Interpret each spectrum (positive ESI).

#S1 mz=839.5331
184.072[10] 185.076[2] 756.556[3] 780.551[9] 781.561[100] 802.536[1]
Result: Ion formula probably C48H72N4NaO7+. This ion alone may not settle the call. Some main peaks are unassigned, so the spectrum may be mixed. Elutes at 5.7 min.

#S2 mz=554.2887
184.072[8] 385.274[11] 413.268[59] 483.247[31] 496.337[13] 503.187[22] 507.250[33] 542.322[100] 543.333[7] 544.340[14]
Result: Precursor loses C2H8NO4P to 413.268. Elutes at 1.3 min.

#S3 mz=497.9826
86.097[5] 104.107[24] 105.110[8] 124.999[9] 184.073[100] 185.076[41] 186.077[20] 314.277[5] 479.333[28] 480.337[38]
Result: Low-mass fragments fit 104.107 C5H14NO+, 86.097 C5H12N+. Commonly read as 104.107 (choline), though other structures fit. Elutes at 1.7 min.

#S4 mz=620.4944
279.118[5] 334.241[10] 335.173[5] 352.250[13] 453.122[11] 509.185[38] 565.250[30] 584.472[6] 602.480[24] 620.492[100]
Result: Precursor loses H2O to 602.480, 2 H2O to 584.472. Elutes at 4.8 min.

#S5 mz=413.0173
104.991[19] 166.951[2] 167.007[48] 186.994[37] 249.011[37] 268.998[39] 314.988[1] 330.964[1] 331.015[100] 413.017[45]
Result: Formula candidates: C10H14N4O10PS+ (98% of fragment height). Elutes at 0.4 min.

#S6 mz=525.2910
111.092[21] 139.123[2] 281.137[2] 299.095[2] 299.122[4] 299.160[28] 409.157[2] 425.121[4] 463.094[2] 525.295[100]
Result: Low-mass fragments fit 139.123 C8H15N2+, 111.092 C6H11N2+. Elutes at 0.6 min.

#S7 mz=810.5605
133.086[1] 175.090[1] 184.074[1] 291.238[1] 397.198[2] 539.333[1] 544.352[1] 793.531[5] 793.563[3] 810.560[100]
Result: Precursor loses NH3 to 793.531. Low-mass fragments fit 133.086 C6H13O3+. Commonly read as 133.086 (polyethylene glycol unit), though other structures fit. Elutes at 1.2 min.

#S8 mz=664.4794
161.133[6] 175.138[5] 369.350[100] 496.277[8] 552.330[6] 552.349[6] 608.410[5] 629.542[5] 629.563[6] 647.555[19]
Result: Low-mass fragments fit 161.133 C12H17+. Formula candidates: C38H66NO8+ (45% of fragment height). Elutes at 10.8 min.

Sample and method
Source: Mus musculus
Study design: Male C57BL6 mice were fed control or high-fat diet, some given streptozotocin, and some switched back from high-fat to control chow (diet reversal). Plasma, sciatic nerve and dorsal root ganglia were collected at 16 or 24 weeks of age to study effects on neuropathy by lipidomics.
Treatment: high-fat diet, diet reversed to control
Material: plasma
Time: 24 weeks of age
Strain: C57BL/6
Title: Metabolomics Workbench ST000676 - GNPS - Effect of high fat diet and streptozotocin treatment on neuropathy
Keywords: Metabolomics Workbench, ST000676, MS analysis
